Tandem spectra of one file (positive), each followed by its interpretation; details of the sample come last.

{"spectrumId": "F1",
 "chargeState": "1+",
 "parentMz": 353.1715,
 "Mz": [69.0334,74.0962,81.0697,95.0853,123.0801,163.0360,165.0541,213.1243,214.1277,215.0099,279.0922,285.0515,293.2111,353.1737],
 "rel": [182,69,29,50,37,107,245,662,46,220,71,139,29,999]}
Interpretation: Fragments with one fitting formula: 123.0801 C8H11O+, 95.0853 C7H11+, 74.0962 C4H12N+, 69.0334 C4H5O+. Formula: undetermined. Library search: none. RT 5.0 min.

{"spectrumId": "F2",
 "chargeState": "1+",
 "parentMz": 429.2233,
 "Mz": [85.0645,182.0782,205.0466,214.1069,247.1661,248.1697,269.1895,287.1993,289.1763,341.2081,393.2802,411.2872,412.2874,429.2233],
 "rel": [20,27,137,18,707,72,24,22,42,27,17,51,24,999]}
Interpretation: C23H34NaO6+; most likely C23H34O6 as [M+Na]+. No structure assigned. RT 5.0 min.
Peak assignments: m/z 205.0466 C9H10NaO4+; m/z 247.1661 C14H24NaO2+; m/z 289.1763 C16H26NaO3+; m/z 429.2233 C23H34NaO6+ precursor

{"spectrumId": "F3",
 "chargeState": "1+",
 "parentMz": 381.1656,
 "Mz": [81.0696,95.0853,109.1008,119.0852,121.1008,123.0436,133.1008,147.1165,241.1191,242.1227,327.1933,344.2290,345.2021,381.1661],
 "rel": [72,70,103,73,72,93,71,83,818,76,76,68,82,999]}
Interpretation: C21H26NaO5+; most likely C21H26O5 as [M+Na]+. No structure assigned. RT 5.0 min.
Peak assignments: m/z 81.0696 C6H9+; m/z 95.0853 C7H11+; m/z 109.1008 C8H13+; m/z 119.0852 C9H11+; m/z 123.0436 C7H7O2+; m/z 133.1008 C10H13+; m/z 147.1165 C11H15+; m/z 241.1191 C14H18NaO2+; m/z 381.1661 C21H26NaO5+ precursor

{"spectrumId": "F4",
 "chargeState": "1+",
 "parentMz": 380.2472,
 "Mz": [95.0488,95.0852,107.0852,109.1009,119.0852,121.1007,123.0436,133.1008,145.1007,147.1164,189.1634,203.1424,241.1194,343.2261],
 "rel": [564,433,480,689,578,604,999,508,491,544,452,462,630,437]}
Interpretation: Fragments with one fitting formula: 147.1164 C11H15+, 145.1007 C11H13+, 133.1008 C10H13+, 123.0436 C7H7O2+, 119.0852 C9H11+, 109.1009 C8H13+, 107.0852 C8H11+, 95.0852 C7H11+, 95.0488 C6H7O+. Formula: undetermined. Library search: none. RT 5.0 min.

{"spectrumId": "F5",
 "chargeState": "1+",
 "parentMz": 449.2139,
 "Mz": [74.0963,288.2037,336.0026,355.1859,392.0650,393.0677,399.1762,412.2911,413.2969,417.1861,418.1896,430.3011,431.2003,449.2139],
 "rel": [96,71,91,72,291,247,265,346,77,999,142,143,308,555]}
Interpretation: The ion is C22H34NaO8+. This scan alone may not settle the call. RT 5.0 min.

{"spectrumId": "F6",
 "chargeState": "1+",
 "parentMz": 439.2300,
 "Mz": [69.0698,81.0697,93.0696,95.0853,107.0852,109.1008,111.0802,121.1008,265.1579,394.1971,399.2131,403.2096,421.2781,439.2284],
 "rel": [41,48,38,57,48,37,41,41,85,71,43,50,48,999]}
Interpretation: Precursor loses 2 H2O to 403.2096. Fragments with one fitting formula: 111.0802 C7H11O+, 109.1008 C8H13+, 107.0852 C8H11+, 95.0853 C7H11+, 93.0696 C7H9+, 81.0697 C6H9+, 69.0698 C5H9+. Formula: undetermined. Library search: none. RT 5.1 min.

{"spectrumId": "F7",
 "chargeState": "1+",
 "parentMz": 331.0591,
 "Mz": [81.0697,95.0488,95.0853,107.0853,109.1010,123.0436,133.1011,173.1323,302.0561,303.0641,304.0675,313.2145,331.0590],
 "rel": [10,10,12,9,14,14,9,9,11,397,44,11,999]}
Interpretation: Tentative composition C20H11O5+. RT 5.1 min.
Ranked candidates for C20H10O5 [M+H]+: O=C1C(O)=c2c(c3ccc(=O)c4c(O)ccc2c4-3)-c2cccc(O)c21 25%; not listed 75%
Peak assignments: m/z 303.0641 C19H11O4+; m/z 331.0590 C20H11O5+ precursor

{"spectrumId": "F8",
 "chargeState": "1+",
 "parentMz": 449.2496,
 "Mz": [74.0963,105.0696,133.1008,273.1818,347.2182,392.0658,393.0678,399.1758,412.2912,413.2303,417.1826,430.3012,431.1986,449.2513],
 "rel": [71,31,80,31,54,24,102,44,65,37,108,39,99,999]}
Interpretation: Fragments with one fitting formula: 133.1008 C10H13+, 105.0696 C8H9+, 74.0963 C4H12N+. Formula: undetermined. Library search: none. RT 5.1 min.

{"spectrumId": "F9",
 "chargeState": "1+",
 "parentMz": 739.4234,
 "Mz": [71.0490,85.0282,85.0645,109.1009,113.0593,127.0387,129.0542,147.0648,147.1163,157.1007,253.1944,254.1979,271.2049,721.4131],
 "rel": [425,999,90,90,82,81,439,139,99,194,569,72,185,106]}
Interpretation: [M+H]+ of C39H62O13; a weak lead is CC1OC(OC2C(OC3CCC4(C)C(=CCC5C4CCC4(C)C5CC5OC6(CCC(CO)CO6)C(C)C54)C3)OC(CO)C(O)C2O)C(O)C(O)C1O or something close to it. RT 5.1 min.
Peak assignments: m/z 71.0490 C4H7O+; m/z 85.0282 C4H5O2+; m/z 85.0645 C5H9O+; m/z 109.1009 C8H13+; m/z 113.0593 C6H9O2+; m/z 127.0387 C6H7O3+; m/z 129.0542 C6H9O3+; m/z 147.0648 C6H11O4+; m/z 147.1163 C11H15+; m/z 157.1007 C12H13+; m/z 253.1944 C19H25+; m/z 271.2049 C19H27O+; m/z 721.4131 C39H61O12+

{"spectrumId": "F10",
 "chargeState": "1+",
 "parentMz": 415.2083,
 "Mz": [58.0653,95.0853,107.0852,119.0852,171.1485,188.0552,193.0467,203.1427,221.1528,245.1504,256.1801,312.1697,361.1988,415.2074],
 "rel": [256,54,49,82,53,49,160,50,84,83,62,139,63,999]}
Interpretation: C22H32NaO6+; most likely C22H32O6 as [M+Na]+. No structure assigned. This scan alone may not settle the call. RT 5.1 min.
Peak assignments: m/z 95.0853 C7H11+; m/z 107.0852 C8H11+; m/z 119.0852 C9H11+; m/z 193.0467 C8H10NaO4+; m/z 203.1427 C14H19O+; m/z 221.1528 C14H21O2+; m/z 245.1504 C14H22NaO2+; m/z 312.1697 C18H25NaO3+•; m/z 415.2074 C22H32NaO6+ precursor

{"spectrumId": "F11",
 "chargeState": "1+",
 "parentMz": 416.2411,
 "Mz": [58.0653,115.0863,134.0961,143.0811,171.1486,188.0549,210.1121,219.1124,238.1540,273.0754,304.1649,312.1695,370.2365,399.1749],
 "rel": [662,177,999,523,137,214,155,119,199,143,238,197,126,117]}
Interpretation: C24H34NO5+; most likely C24H33NO5 as [M+H]+. No structure assigned. RT 5.1 min.
Peak assignments: m/z 58.0653 C3H8N+; m/z 134.0961 C9H12N+; m/z 188.0549 C7H10NO5+; m/z 210.1121 C11H16NO3+; m/z 273.0754 C15H13O5+; m/z 370.2365 C23H32NO3+

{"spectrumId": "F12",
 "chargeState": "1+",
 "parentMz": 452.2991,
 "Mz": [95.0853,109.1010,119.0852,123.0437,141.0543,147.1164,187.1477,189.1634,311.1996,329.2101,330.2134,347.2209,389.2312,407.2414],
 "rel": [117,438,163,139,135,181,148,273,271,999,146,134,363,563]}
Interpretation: C25H42NO6+; most likely C25H38O6 as [M+NH4]+. No structure assigned. RT 5.1 min.
Peak assignments: m/z 95.0853 C7H11+; m/z 109.1010 C8H13+; m/z 119.0852 C9H11+; m/z 123.0437 C7H7O2+; m/z 141.0543 C7H9O3+; m/z 147.1164 C11H15+; m/z 187.1477 C14H19+; m/z 189.1634 C14H21+; m/z 347.2209 C21H31O4+; m/z 389.2312 C23H33O5+; m/z 407.2414 C23H35O6+

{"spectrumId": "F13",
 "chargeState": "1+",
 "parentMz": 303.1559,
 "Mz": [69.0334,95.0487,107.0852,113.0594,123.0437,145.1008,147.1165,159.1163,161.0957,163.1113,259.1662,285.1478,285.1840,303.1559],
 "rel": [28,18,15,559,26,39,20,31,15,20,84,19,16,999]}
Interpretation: Tentatively CC1CCCC=CC2CC(O)CC2C(O)C=CC(=O)O1 (C16H24O4, [M+Na]+). RT 5.1 min.
Ranked candidates for C16H24O4 [M+Na]+: CC1CCCC=CC2CC(O)CC2C(O)C=CC(=O)O1 70%; CC1CCC2C(C)C(=O)OC34CC23C1CCC(C)(O)O4 7%; not listed 23%
Peak assignments: m/z 69.0334 C4H5O+; m/z 113.0594 C6H9O2+; m/z 123.0437 C7H7O2+; m/z 145.1008 C11H13+; m/z 159.1163 C12H15+; m/z 259.1662 C15H24NaO2+; m/z 303.1559 C16H24NaO4+ precursor

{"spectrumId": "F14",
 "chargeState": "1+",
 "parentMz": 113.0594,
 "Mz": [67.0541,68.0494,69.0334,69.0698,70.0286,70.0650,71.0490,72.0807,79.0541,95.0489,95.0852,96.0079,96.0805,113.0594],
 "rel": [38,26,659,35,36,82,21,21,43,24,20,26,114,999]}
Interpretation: Fragments with one fitting formula: 79.0541 C6H7+, 70.0286 C3H4NO+, 69.0698 C5H9+, 69.0334 C4H5O+, 67.0541 C5H7+. Formula: undetermined. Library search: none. RT 5.1 min.

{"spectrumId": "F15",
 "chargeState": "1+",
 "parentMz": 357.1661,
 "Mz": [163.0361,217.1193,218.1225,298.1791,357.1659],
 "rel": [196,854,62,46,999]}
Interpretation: C19H26NaO5+; most likely C19H26O5 as [M+Na]+. No structure assigned. RT 5.2 min.
Peak assignments: m/z 163.0361 C7H8NaO3+; m/z 217.1193 C12H18NaO2+; m/z 357.1659 C19H26NaO5+ precursor

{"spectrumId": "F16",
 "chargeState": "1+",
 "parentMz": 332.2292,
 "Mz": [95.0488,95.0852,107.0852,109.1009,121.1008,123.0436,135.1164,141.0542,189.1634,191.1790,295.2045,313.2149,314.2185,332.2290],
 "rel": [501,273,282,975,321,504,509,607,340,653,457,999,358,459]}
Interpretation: C21H31O3+; most likely C21H30O3 as [M+H]+. No structure assigned. The selected precursor is its M+1 isotope peak. RT 5.2 min.

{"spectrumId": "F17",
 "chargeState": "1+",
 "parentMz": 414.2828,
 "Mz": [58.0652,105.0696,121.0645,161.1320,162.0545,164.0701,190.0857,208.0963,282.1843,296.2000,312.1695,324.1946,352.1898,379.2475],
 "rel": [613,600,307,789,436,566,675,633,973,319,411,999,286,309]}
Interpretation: Tentative composition C22H40NO6+. This scan alone may not settle the call. RT 5.2 min.
Peak assignments: m/z 105.0696 C8H9+; m/z 121.0645 C8H9O+; m/z 161.1320 C12H17+; m/z 162.0545 C9H8NO2+; m/z 164.0701 C9H10NO2+; m/z 190.0857 C11H12NO2+; m/z 208.0963 C11H14NO3+; m/z 282.1843 C19H24NO+; m/z 296.2000 C20H26NO+; m/z 379.2475 C22H35O5+

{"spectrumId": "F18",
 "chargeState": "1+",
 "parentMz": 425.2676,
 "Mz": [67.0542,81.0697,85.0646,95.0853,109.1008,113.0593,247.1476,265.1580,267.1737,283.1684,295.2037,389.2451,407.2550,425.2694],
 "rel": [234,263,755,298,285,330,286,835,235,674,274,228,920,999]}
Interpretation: Tentative composition C27H37O4+. RT 5.2 min.
Peak assignments: m/z 67.0542 C5H7+; m/z 81.0697 C6H9+; m/z 85.0646 C5H9O+; m/z 95.0853 C7H11+; m/z 109.1008 C8H13+; m/z 113.0593 C6H9O2+; m/z 247.1476 C19H19+; m/z 265.1580 C19H21O+; m/z 267.1737 C19H23O+; m/z 283.1684 C19H23O2+; m/z 425.2694 C27H37O4+ precursor

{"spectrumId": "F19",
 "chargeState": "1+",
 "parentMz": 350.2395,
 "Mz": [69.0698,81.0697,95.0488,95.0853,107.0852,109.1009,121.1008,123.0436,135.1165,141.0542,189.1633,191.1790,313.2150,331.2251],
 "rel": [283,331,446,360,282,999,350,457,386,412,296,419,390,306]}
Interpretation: C21H33O4+; most likely C21H32O4 as [M+H]+. No structure assigned. The selected precursor is its M+1 isotope peak. RT 5.2 min.

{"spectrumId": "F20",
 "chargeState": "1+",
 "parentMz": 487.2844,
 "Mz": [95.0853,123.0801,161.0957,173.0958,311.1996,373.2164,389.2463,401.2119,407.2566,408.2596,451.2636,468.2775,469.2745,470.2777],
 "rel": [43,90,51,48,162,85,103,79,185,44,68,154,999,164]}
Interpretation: Precursor loses H2O to 469.2745. Fragments with one fitting formula: 123.0801 C8H11O+. Formula: undetermined. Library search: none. RT 5.3 min.

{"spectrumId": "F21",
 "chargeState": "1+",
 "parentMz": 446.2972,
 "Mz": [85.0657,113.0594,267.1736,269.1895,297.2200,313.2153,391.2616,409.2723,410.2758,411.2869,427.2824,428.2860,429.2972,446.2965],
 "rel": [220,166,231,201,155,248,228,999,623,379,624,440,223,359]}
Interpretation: C27H41O5+; most likely C27H40O5 as [M+H]+. No structure assigned. The selected precursor is its M+1 isotope peak. RT 5.3 min.

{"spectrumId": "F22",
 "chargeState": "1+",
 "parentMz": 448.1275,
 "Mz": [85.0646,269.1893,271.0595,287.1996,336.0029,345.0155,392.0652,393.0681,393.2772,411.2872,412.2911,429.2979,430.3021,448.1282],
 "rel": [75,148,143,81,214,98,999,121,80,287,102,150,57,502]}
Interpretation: Precursor loses C4H8 to 392.0652. Fragments with one fitting formula: 85.0646 C5H9O+. Ranked ion formulas (unconfirmed): C18H28NO8P2+, score 0.21. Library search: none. RT 5.3 min.

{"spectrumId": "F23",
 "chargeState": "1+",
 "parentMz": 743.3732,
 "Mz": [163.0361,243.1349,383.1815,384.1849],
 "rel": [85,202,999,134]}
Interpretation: Tentative composition C42H56NaO10+. Likely class: Naphthopyrans. RT 5.3 min.
Peak assignments: m/z 163.0361 C7H8NaO3+; m/z 243.1349 C14H20NaO2+; m/z 383.1815 C21H28NaO5+

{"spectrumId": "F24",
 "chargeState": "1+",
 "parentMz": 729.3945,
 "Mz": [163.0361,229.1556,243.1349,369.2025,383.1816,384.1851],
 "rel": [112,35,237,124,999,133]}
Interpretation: Tentative composition C42H58NaO9+. This ion alone may not settle the call. RT 5.4 min.
Peak assignments: m/z 163.0361 C7H8NaO3+; m/z 243.1349 C14H20NaO2+; m/z 369.2025 C21H30NaO4+; m/z 383.1816 C21H28NaO5+

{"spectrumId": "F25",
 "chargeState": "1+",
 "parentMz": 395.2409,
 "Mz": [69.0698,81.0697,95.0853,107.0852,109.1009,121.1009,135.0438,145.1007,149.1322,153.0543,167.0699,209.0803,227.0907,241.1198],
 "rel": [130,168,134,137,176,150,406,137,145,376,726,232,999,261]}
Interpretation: Tentative composition C22H35O6+. RT 5.4 min.
Peak assignments: m/z 69.0698 C5H9+; m/z 81.0697 C6H9+; m/z 95.0853 C7H11+; m/z 107.0852 C8H11+; m/z 109.1009 C8H13+; m/z 135.0438 C8H7O2+; m/z 145.1007 C11H13+; m/z 149.1322 C11H17+; m/z 153.0543 C8H9O3+; m/z 167.0699 C9H11O3+; m/z 209.0803 C11H13O4+; m/z 227.0907 C11H15O5+

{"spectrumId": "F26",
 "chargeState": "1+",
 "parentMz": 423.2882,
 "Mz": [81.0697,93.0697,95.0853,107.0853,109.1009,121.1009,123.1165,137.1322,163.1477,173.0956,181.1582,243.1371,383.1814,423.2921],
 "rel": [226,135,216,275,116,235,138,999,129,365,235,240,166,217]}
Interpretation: Tentative composition C28H39O3+. RT 5.4 min.
Peak assignments: m/z 81.0697 C6H9+; m/z 93.0697 C7H9+; m/z 95.0853 C7H11+; m/z 107.0853 C8H11+; m/z 109.1009 C8H13+; m/z 123.1165 C9H15+; m/z 137.1322 C10H17+; m/z 163.1477 C12H19+; m/z 173.0956 C12H13O+; m/z 181.1582 C12H21O+; m/z 243.1371 C16H19O2+; m/z 423.2921 C28H39O3+ precursor

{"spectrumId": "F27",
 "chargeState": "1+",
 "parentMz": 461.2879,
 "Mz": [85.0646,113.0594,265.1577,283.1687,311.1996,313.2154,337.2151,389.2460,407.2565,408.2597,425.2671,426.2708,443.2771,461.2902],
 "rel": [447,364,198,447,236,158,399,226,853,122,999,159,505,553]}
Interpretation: C27H41O6+; most likely C27H40O6 as [M+H]+. No structure assigned. RT 5.4 min.
Peak assignments: m/z 85.0646 C5H9O+; m/z 113.0594 C6H9O2+; m/z 283.1687 C19H23O2+; m/z 311.1996 C21H27O2+; m/z 313.2154 C21H29O2+; m/z 389.2460 C27H33O2+; m/z 407.2565 C27H35O3+; m/z 425.2671 C27H37O4+; m/z 443.2771 C27H39O5+; m/z 461.2902 C27H41O6+ precursor

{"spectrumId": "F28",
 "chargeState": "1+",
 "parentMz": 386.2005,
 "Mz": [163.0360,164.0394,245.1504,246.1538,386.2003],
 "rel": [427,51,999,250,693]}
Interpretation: C21H30NaO5+; most likely C21H30O5 as [M+Na]+. No structure assigned. The selected precursor is its M+1 isotope peak. RT 5.4 min.

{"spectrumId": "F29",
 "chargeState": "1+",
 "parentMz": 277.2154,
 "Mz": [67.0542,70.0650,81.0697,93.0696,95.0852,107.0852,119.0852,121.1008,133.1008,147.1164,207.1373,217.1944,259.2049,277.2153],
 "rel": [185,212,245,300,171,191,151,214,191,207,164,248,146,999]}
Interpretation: Precursor loses H2O to 259.2049, C2H4O2 to 217.1944. Fragments with one fitting formula: 147.1164 C11H15+, 133.1008 C10H13+, 119.0852 C9H11+, 107.0852 C8H11+, 95.0852 C7H11+, 93.0696 C7H9+, 81.0697 C6H9+, 70.0650 C4H8N+, 67.0542 C5H7+. Possible markers: 70.0650 (proline immonium). Formula: undetermined. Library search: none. RT 5.4 min.

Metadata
Organism or sample type: Alternaria
Mass spectrometer: Q Exactive
Study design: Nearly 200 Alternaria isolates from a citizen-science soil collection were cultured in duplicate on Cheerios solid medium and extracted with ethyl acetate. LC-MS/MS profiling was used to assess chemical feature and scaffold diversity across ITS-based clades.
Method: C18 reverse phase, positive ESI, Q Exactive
Material: fungal culture extract
Time: 3 weeks
Extract: ethyl acetate
Dataset: Chemical and Genetic Fungal Diversity
MassIVE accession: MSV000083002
